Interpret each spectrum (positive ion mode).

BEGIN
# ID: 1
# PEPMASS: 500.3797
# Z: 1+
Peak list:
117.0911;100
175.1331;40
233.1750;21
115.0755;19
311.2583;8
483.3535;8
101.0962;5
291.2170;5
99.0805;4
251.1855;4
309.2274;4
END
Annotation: [M+NH4]+ of C24H50O9, probably PPG (8), CC(O)COC(C)COC(C)COC(C)COC(C)COC(C)COC(C)COC(C)CO. Likely class: Organooxygen compounds. Eluted at 461 s.
Fragment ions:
  m/z 483.3535 C24H51O9+ (loss of NH3)
  m/z 251.1855 C12H27O5+
  m/z 233.1750 C12H25O4+
  m/z 175.1331 C9H19O3+
  m/z 117.0911 C6H13O2+
  m/z 115.0755 C6H11O2+
  m/z 101.0962 C6H13O+
  m/z 99.0805 C6H11O+
Possible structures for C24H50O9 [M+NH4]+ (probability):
  PPG (8), CC(O)COC(C)COC(C)COC(C)COC(C)COC(C)COC(C)COC(C)CO, p=77%
  OCCCOCCCOCCCOCCCOCCCOCCCOCCCOCCCO, p=5%
  CC(O)COC(C)COC(C)COC(C)COCC(C)OCC(C)OCC(C)OCC(C)O, p=4%
  not listed, p=14%

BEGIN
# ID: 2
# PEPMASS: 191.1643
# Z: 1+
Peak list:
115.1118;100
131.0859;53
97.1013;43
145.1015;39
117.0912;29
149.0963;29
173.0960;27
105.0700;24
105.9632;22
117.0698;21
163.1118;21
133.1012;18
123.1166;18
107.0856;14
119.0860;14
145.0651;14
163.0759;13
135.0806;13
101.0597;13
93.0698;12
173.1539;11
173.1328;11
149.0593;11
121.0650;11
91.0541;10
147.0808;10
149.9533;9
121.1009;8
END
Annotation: Ion C10H23O3+, likely [M+H]+ of C10H22O3; structure open. Eluted at 409 s.

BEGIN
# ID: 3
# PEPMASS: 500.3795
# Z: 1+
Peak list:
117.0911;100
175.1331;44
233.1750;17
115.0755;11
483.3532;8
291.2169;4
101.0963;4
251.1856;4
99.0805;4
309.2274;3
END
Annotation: [M+NH4]+ of C24H50O9, probably PPG (8), CC(O)COC(C)COC(C)COC(C)COC(C)COC(C)COC(C)COC(C)CO. Likely class: Organooxygen compounds. Eluted at 455 s.
Fragment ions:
  m/z 483.3532 C24H51O9+ (loss of NH3)
  m/z 233.1750 C12H25O4+
  m/z 175.1331 C9H19O3+
  m/z 117.0911 C6H13O2+
  m/z 115.0755 C6H11O2+
Possible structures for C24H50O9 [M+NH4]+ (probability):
  PPG (8), CC(O)COC(C)COC(C)COC(C)COC(C)COC(C)COC(C)COC(C)CO, p=77%
  OCCCOCCCOCCCOCCCOCCCOCCCOCCCOCCCO, p=5%
  CC(O)COC(C)COC(C)COC(C)COCC(C)OCC(C)OCC(C)OCC(C)O, p=4%
  not listed, p=14%

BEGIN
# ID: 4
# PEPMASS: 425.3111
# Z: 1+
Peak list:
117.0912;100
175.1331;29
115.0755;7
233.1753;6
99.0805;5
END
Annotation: Tentatively PPG (7), CC(O)COC(C)COC(C)COC(C)COC(C)COC(C)COC(C)CO (C21H44O8, [M+H]+). Likely class: Organooxygen compounds. Eluted at 412 s.
Fragment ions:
  m/z 233.1753 C12H25O4+ (loss of C9H20O4)
  m/z 175.1331 C9H19O3+
  m/z 117.0912 C6H13O2+
  m/z 115.0755 C6H11O2+
  m/z 99.0805 C6H11O+
Possible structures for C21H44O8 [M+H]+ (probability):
  PPG (7), CC(O)COC(C)COC(C)COC(C)COC(C)COC(C)COC(C)CO, p=66%
  CC(O)COCC(C)OCC(C)OCC(C)OCC(C)OCC(C)OCC(C)O, p=7%
  OCCCOCCCOCCCOCCCOCCCOCCCOCCCO, p=6%
  not listed, p=21%

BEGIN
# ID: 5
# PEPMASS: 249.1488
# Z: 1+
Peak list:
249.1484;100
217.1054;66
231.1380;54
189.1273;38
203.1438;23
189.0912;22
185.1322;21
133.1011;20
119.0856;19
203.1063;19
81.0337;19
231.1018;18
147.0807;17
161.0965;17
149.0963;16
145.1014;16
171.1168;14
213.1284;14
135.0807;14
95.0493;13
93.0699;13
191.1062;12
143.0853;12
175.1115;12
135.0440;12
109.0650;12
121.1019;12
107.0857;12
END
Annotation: Ion C15H21O3+, likely [M+H]+ of C15H20O3; structure open. Likely class: Prenol lipids. Eluted at 433 s.
Fragment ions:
  m/z 249.1484 precursor
  m/z 231.1380 C15H19O2+ (loss of H2O)
  m/z 213.1284 C15H17O+ (loss of 2 H2O)
  m/z 203.1438 C14H19O+ (loss of CH2O2)
  m/z 203.1063 C13H15O2+ (loss of C2H6O)
  m/z 191.1062 C12H15O2+ (loss of C3H6O)
  m/z 189.1273 C13H17O+ (loss of C2H4O2)
  m/z 189.0912 C12H13O2+ (loss of C3H8O)
  m/z 185.1322 C14H17+ (loss of CH2O2 + H2O)
  m/z 175.1115 C12H15O+ (loss of C3H6O2)
  m/z 171.1168 C13H15+ (loss of C2H6O3)
  m/z 161.0965 C11H13O+ (loss of C4H8O2)
  m/z 149.0963 C10H13O+ (loss of C5H8O2)
  m/z 147.0807 C10H11O+ (loss of C5H10O2)
  m/z 145.1014 C11H13+ (loss of C4H8O3)
  m/z 143.0853 C11H11+ (loss of C4H10O3)
  m/z 135.0807 C9H11O+ (loss of C6H10O2)
  m/z 135.0440 C8H7O2+ (loss of C7H14O)
  m/z 133.1011 C10H13+ (loss of C5H8O3)
  m/z 121.1019 C9H13+ (loss of C6H8O3)
  m/z 119.0856 C9H11+ (loss of C6H10O3)
  m/z 109.0650 C7H9O+ (loss of C8H12O2)
  m/z 107.0857 C8H11+ (loss of C7H10O3)
  m/z 95.0493 C6H7O+ (loss of C9H14O2)
  m/z 93.0699 C7H9+ (loss of C8H12O3)
  m/z 81.0337 C5H5O+ (loss of C10H16O2)

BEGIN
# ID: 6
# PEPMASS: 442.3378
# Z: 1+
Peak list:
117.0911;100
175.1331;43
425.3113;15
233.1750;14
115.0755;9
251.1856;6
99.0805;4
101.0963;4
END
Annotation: [M+NH4]+ of C21H44O8, probably PPG (7), CC(O)COC(C)COC(C)COC(C)COC(C)COC(C)COC(C)CO. Likely class: Organooxygen compounds. Eluted at 412 s.
Fragment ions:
  m/z 425.3113 C21H45O8+ (loss of NH3)
  m/z 251.1856 C12H27O5+ (loss of C9H21NO3)
  m/z 233.1750 C12H25O4+
  m/z 175.1331 C9H19O3+
  m/z 117.0911 C6H13O2+
  m/z 115.0755 C6H11O2+
Possible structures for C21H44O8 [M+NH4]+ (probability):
  PPG (7), CC(O)COC(C)COC(C)COC(C)COC(C)COC(C)COC(C)CO, p=76%
  CC(O)COCC(C)OCC(C)OCC(C)OCC(C)OCC(C)OCC(C)O, p=4%
  not listed, p=20%

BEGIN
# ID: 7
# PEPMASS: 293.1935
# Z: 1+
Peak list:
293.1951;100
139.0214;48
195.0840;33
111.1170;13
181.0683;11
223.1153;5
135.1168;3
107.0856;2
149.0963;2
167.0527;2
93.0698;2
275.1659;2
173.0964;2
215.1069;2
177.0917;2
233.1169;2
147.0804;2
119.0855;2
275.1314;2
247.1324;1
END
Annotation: The ion is C18H29OS+. A better scan would help confirm this. Eluted at 432 s.
Fragment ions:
  m/z 293.1951 precursor
  m/z 223.1153 C13H19OS+ (loss of C5H10)
  m/z 195.0840 C11H15OS+ (loss of C7H14)
  m/z 181.0683 C10H13OS+ (loss of C8H16)
  m/z 167.0527 C9H11OS+ (loss of C9H18)
  m/z 149.0963 C10H13O+ (loss of C8H16S)
  m/z 139.0214 C7H7OS+ (loss of C11H22)
  m/z 135.1168 C10H15+ (loss of C8H14OS)
  m/z 111.1170 C8H15+ (loss of C10H14OS)
  m/z 107.0856 C8H11+ (loss of C10H18OS)
  m/z 93.0698 C7H9+

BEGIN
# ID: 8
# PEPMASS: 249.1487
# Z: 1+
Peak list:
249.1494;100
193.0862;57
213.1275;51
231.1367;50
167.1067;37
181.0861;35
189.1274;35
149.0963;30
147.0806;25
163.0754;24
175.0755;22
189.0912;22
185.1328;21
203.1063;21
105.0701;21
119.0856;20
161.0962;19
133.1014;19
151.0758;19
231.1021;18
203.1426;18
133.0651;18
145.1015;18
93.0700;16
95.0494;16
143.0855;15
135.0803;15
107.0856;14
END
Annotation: Ion C15H21O3+, likely [M+H]+ of C15H20O3; structure open. Eluted at 407 s.
Fragment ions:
  m/z 249.1494 precursor
  m/z 213.1275 C15H17O+ (loss of 2 H2O)
  m/z 203.1426 C14H19O+ (loss of CH2O2)
  m/z 203.1063 C13H15O2+ (loss of C2H6O)
  m/z 193.0862 C11H13O3+ (loss of C4H8)
  m/z 189.1274 C13H17O+ (loss of C2H4O2)
  m/z 189.0912 C12H13O2+ (loss of C3H8O)
  m/z 185.1328 C14H17+ (loss of CH2O2 + H2O)
  m/z 181.0861 C10H13O3+ (loss of C5H8)
  m/z 175.0755 C11H11O2+ (loss of C4H10O)
  m/z 167.1067 C10H15O2+ (loss of C5H6O)
  m/z 163.0754 C10H11O2+ (loss of C5H10O)
  m/z 161.0962 C11H13O+ (loss of C4H8O2)
  m/z 151.0758 C9H11O2+ (loss of C6H10O)
  m/z 149.0963 C10H13O+ (loss of C5H8O2)
  m/z 147.0806 C10H11O+ (loss of C5H10O2)
  m/z 145.1015 C11H13+ (loss of C4H8O3)
  m/z 143.0855 C11H11+ (loss of C4H10O3)
  m/z 135.0803 C9H11O+ (loss of C6H10O2)
  m/z 133.1014 C10H13+ (loss of C5H8O3)
  m/z 133.0651 C9H9O+ (loss of C6H12O2)
  m/z 119.0856 C9H11+ (loss of C6H10O3)
  m/z 107.0856 C8H11+ (loss of C7H10O3)
  m/z 105.0701 C8H9+ (loss of C7H12O3)
  m/z 95.0494 C6H7O+ (loss of C9H14O2)
  m/z 93.0700 C7H9+ (loss of C8H12O3)

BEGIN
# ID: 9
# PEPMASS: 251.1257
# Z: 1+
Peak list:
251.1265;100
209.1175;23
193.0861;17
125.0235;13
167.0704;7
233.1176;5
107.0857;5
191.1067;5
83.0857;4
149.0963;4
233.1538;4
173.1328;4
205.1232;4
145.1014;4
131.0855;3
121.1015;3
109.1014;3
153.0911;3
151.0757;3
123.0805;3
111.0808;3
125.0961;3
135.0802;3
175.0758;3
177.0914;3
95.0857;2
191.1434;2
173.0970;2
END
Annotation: Ion C12H20NaO4+, likely [M+Na]+ of C12H20O4; structure open. This ion alone may not settle the call. Eluted at 410 s.
Fragment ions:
  m/z 251.1265 precursor
  m/z 209.1175 C12H17O3+ (loss of H3NaO)
  m/z 191.1067 C12H15O2+ (loss of H5NaO2)
  m/z 177.0914 C11H13O2+ (loss of CH7NaO2)
  m/z 173.0970 C12H13O+ (loss of H7NaO3)
  m/z 167.0704 C9H11O3+ (loss of C3H9NaO)
  m/z 153.0911 C9H13O2+ (loss of C3H7NaO2)
  m/z 151.0757 C9H11O2+ (loss of C3H9NaO2)
  m/z 149.0963 C10H13O+ (loss of C2H7NaO3)
  m/z 145.1014 C11H13+ (loss of CH7NaO4)
  m/z 135.0802 C9H11O+ (loss of C3H9NaO3)
  m/z 131.0855 C10H11+ (loss of C2H9NaO4)
  m/z 125.0961 C8H13O+ (loss of C4H7NaO3)
  m/z 125.0235 C6H5O3+ (loss of C6H15NaO)
  m/z 123.0805 C8H11O+ (loss of C4H9NaO3)
  m/z 121.1015 C9H13+ (loss of C3H7NaO4)
  m/z 111.0808 C7H11O+ (loss of C5H9NaO3)
  m/z 109.1014 C8H13+ (loss of C4H7NaO4)
  m/z 107.0857 C8H11+ (loss of C4H9NaO4)
  m/z 95.0857 C7H11+ (loss of C5H9NaO4)
  m/z 83.0857 C6H11+ (loss of C6H9NaO4)

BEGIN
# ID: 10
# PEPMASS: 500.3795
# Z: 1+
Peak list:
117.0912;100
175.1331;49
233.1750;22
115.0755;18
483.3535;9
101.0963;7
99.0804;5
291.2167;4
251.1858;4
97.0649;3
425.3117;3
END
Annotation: [M+NH4]+ of C24H50O9, probably PPG (8), CC(O)COC(C)COC(C)COC(C)COC(C)COC(C)COC(C)COC(C)CO. Likely class: Organooxygen compounds. Eluted at 448 s.
Fragment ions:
  m/z 483.3535 C24H51O9+ (loss of NH3)
  m/z 251.1858 C12H27O5+
  m/z 233.1750 C12H25O4+
  m/z 175.1331 C9H19O3+
  m/z 117.0912 C6H13O2+
  m/z 115.0755 C6H11O2+
  m/z 101.0963 C6H13O+
  m/z 99.0804 C6H11O+
Possible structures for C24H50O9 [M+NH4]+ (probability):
  PPG (8), CC(O)COC(C)COC(C)COC(C)COC(C)COC(C)COC(C)COC(C)CO, p=76%
  OCCCOCCCOCCCOCCCOCCCOCCCOCCCOCCCO, p=5%
  CC(O)COC(C)COC(C)COC(C)COCC(C)OCC(C)OCC(C)OCC(C)O, p=4%
  not listed, p=15%

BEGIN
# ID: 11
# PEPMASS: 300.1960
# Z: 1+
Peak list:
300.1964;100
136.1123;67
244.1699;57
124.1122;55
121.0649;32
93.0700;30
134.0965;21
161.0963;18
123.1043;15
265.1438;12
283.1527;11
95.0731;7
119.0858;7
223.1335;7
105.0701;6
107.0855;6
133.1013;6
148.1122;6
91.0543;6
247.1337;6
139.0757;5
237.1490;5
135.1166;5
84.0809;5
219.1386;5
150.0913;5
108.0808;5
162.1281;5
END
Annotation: The ion is C19H26NO2+. A better scan would help confirm this. Eluted at 401 s.
Fragment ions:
  m/z 300.1964 precursor
  m/z 244.1699 C16H22NO+ (loss of C3H4O)
  m/z 219.1386 C14H19O2+ (loss of C5H7N)
  m/z 162.1281 C11H16N+ (loss of C8H10O2)
  m/z 161.0963 C11H13O+ (loss of C8H13NO)
  m/z 150.0913 C9H12NO+ (loss of C10H14O)
  m/z 148.1122 C10H14N+ (loss of C9H12O2)
  m/z 139.0757 C8H11O2+ (loss of C11H15N)
  m/z 136.1123 C9H14N+ (loss of C10H12O2)
  m/z 135.1166 C10H15+ (loss of C9H11NO2)
  m/z 134.0965 C9H12N+ (loss of C10H14O2)
  m/z 133.1013 C10H13+ (loss of C9H13NO2)
  m/z 124.1122 C8H14N+ (loss of C11H12O2)
  m/z 121.0649 C8H9O+ (loss of C11H17NO)
  m/z 119.0858 C9H11+ (loss of C10H15NO2)
  m/z 108.0808 C7H10N+ (loss of C12H16O2)
  m/z 107.0855 C8H11+ (loss of C11H15NO2)
  m/z 105.0701 C8H9+ (loss of C11H17NO2)
  m/z 93.0700 C7H9+
  m/z 91.0543 C7H7+
  m/z 84.0809 C5H10N+

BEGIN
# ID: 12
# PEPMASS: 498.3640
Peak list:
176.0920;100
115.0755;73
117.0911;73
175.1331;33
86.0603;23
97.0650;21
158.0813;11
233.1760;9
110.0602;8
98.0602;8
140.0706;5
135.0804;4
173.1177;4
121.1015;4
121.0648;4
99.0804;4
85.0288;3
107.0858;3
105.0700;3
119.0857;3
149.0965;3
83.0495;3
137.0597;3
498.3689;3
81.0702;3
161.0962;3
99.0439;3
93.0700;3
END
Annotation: The ion is C24H52NO9+. A better scan would help confirm this. Eluted at 469 s.
Fragment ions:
  m/z 498.3689 precursor
  m/z 233.1760 C12H25O4+
  m/z 176.0920 C7H14NO4+
  m/z 175.1331 C9H19O3+
  m/z 173.1177 C9H17O3+
  m/z 158.0813 C7H12NO3+
  m/z 135.0804 C9H11O+
  m/z 117.0911 C6H13O2+
  m/z 115.0755 C6H11O2+
  m/z 97.0650 C6H9O+

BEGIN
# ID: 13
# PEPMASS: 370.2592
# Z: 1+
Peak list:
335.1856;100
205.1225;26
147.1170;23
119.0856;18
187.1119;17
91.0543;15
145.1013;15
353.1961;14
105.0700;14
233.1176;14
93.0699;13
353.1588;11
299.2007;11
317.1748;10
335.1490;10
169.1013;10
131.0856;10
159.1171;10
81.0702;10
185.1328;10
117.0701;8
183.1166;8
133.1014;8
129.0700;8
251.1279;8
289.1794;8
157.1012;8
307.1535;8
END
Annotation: Ion C20H36NO5+, likely [M+NH4]+ of C20H32O5; structure open. Some main peaks are unassigned, so the spectrum may be mixed. Eluted at 438 s.

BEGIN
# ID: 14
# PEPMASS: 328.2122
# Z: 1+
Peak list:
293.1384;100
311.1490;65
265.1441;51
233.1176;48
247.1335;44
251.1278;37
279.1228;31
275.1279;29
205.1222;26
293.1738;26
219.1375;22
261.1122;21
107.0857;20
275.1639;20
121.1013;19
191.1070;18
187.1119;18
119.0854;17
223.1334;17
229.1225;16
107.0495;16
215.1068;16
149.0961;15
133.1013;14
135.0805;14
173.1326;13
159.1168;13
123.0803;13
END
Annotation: Ion C17H30NO5+, likely [M+NH4]+ of C17H26O5; structure open. Eluted at 397 s.
Fragment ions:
  m/z 275.1639 C17H23O3+ (loss of 2 H2O + NH3)
  m/z 265.1441 C15H21O4+ (loss of C2H9NO)
  m/z 251.1278 C14H19O4+ (loss of C3H11NO)
  m/z 247.1335 C15H19O3+ (loss of C2H11NO2)
  m/z 233.1176 C14H17O3+ (loss of C3H13NO2)
  m/z 229.1225 C15H17O2+ (loss of C2H13NO3)
  m/z 223.1334 C13H19O3+ (loss of C4H11NO2)
  m/z 219.1375 C14H19O2+ (loss of C3H11NO3)
  m/z 215.1068 C14H15O2+ (loss of C3H15NO3)
  m/z 173.1326 C13H17+ (loss of C4H13NO5)
  m/z 159.1168 C12H15+ (loss of C5H15NO5)
  m/z 149.0961 C10H13O+ (loss of C7H17NO4)
  m/z 135.0805 C9H11O+ (loss of C8H19NO4)
  m/z 133.1013 C10H13+ (loss of C7H17NO5)
  m/z 123.0803 C8H11O+
  m/z 121.1013 C9H13+
  m/z 119.0854 C9H11+
  m/z 107.0857 C8H11+
  m/z 107.0495 C7H7O+

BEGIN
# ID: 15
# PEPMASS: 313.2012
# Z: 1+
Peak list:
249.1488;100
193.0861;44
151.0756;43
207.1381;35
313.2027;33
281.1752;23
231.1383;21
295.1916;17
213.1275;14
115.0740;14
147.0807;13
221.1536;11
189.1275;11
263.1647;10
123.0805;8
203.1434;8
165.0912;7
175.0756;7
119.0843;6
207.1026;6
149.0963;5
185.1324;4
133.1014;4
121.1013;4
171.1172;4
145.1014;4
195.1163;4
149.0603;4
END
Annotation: Ion C17H29O5+, likely [M+H]+ of C17H28O5; structure open. Eluted at 452 s.
Fragment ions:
  m/z 313.2027 precursor
  m/z 295.1916 C17H27O4+ (loss of H2O)
  m/z 281.1752 C16H25O4+ (loss of CH4O)
  m/z 263.1647 C16H23O3+ (loss of CH6O2)
  m/z 249.1488 C15H21O3+ (loss of C2H8O2)
  m/z 231.1383 C15H19O2+ (loss of C2H10O3)
  m/z 221.1536 C14H21O2+ (loss of C3H8O3)
  m/z 213.1275 C15H17O+ (loss of C2H12O4)
  m/z 207.1381 C13H19O2+ (loss of C4H10O3)
  m/z 203.1434 C14H19O+ (loss of C3H10O4)
  m/z 185.1324 C14H17+ (loss of C3H12O5)
  m/z 165.0912 C10H13O2+ (loss of C7H16O3)
  m/z 151.0756 C9H11O2+ (loss of C8H18O3)
  m/z 149.0963 C10H13O+ (loss of C7H16O4)
  m/z 147.0807 C10H11O+ (loss of C7H18O4)
  m/z 123.0805 C8H11O+ (loss of C9H18O4)
Possible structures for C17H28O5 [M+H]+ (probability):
  Arteether, CCOC1OC2OC3(C)CCC4C(C)CCC(C1C)C24OO3, p=11%
  methyl 9-(2-methoxy-3,4-dimethyl-5-oxofuran-2-yl)nonanoate, COC(=O)CCCCCCCCC1(OC)OC(=O)C(C)=C1C, p=10%
  not listed, p=79%

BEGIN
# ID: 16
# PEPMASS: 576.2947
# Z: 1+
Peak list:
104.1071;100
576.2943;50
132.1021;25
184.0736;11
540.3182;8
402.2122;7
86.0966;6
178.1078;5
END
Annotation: Small ions: 132.1021 C6H14NO2+, 104.1071 C5H14NO+, 86.0966 C5H12N+. Often a marker: 104.1071 (choline); isomers are possible. Eluted at 406 s.

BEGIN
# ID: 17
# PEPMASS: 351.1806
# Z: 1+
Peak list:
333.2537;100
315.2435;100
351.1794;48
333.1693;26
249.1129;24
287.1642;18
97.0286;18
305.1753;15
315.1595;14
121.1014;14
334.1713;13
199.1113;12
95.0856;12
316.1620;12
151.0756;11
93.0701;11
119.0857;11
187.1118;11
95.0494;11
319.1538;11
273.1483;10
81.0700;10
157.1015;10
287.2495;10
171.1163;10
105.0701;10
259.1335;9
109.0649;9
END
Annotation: Tentative composition C19H27O6+. Eluted at 401 s.
Fragment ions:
  m/z 351.1794 precursor
  m/z 333.1693 C19H25O5+ (loss of H2O)
  m/z 319.1538 C18H23O5+ (loss of CH4O)
  m/z 315.1595 C19H23O4+ (loss of 2 H2O)
  m/z 305.1753 C18H25O4+ (loss of CH2O2)
  m/z 287.1642 C18H23O3+ (loss of CH2O2 + H2O)
  m/z 273.1483 C17H21O3+ (loss of C2H6O3)
  m/z 259.1335 C16H19O3+ (loss of C3H8O3)
  m/z 249.1129 C14H17O4+ (loss of C5H10O2)
  m/z 199.1113 C14H15O+ (loss of C5H12O5)
  m/z 187.1118 C13H15O+ (loss of C6H12O5)
  m/z 171.1163 C13H15+ (loss of C6H12O6)
  m/z 157.1015 C12H13+ (loss of C7H14O6)
  m/z 151.0756 C9H11O2+
  m/z 121.1014 C9H13+
  m/z 119.0857 C9H11+
  m/z 109.0649 C7H9O+
  m/z 105.0701 C8H9+
  m/z 97.0286 C5H5O2+
  m/z 95.0856 C7H11+
  m/z 95.0494 C6H7O+
  m/z 93.0701 C7H9+
  m/z 81.0700 C6H9+

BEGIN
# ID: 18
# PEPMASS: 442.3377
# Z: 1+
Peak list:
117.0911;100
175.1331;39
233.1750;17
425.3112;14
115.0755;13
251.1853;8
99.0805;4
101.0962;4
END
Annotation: [M+NH4]+ of C21H44O8, probably PPG (7), CC(O)COC(C)COC(C)COC(C)COC(C)COC(C)COC(C)CO. Likely class: Organooxygen compounds. Eluted at 417 s.
Fragment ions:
  m/z 425.3112 C21H45O8+ (loss of NH3)
  m/z 251.1853 C12H27O5+ (loss of C9H21NO3)
  m/z 233.1750 C12H25O4+
  m/z 175.1331 C9H19O3+
  m/z 117.0911 C6H13O2+
  m/z 115.0755 C6H11O2+
  m/z 101.0962 C6H13O+
  m/z 99.0805 C6H11O+
Possible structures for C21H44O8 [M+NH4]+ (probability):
  PPG (7), CC(O)COC(C)COC(C)COC(C)COC(C)COC(C)COC(C)CO, p=76%
  CC(O)COCC(C)OCC(C)OCC(C)OCC(C)OCC(C)OCC(C)O, p=4%
  not listed, p=20%

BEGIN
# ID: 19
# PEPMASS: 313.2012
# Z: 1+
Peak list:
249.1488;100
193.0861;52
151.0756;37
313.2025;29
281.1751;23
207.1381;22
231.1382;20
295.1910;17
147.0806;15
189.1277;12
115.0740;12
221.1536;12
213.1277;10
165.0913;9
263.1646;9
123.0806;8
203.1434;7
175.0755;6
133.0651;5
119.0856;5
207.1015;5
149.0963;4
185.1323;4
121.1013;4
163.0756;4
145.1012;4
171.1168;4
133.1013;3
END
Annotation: Ion C17H29O5+, likely [M+H]+ of C17H28O5; structure open. Eluted at 445 s.
Fragment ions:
  m/z 313.2025 precursor
  m/z 295.1910 C17H27O4+ (loss of H2O)
  m/z 281.1751 C16H25O4+ (loss of CH4O)
  m/z 263.1646 C16H23O3+ (loss of CH6O2)
  m/z 249.1488 C15H21O3+ (loss of C2H8O2)
  m/z 231.1382 C15H19O2+ (loss of C2H10O3)
  m/z 221.1536 C14H21O2+ (loss of C3H8O3)
  m/z 213.1277 C15H17O+ (loss of C2H12O4)
  m/z 207.1381 C13H19O2+ (loss of C4H10O3)
  m/z 203.1434 C14H19O+ (loss of C3H10O4)
  m/z 185.1323 C14H17+ (loss of C3H12O5)
  m/z 165.0913 C10H13O2+ (loss of C7H16O3)
  m/z 151.0756 C9H11O2+ (loss of C8H18O3)
  m/z 149.0963 C10H13O+ (loss of C7H16O4)
  m/z 147.0806 C10H11O+ (loss of C7H18O4)
  m/z 133.0651 C9H9O+ (loss of C8H20O4)
  m/z 123.0806 C8H11O+ (loss of C9H18O4)
  m/z 119.0856 C9H11+ (loss of C8H18O5)
Possible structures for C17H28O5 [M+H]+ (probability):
  Arteether, CCOC1OC2OC3(C)CCC4C(C)CCC(C1C)C24OO3, p=11%
  methyl 9-(2-methoxy-3,4-dimethyl-5-oxofuran-2-yl)nonanoate, COC(=O)CCCCCCCCC1(OC)OC(=O)C(C)=C1C, p=10%
  not listed, p=79%

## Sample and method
Source given for the study: Ocean Environmental Samples
Instrument: Q Exactive
Run details: method: Q Exactive
Study: 220420 EcoHABMBARI0421 EnvMetabOrbi
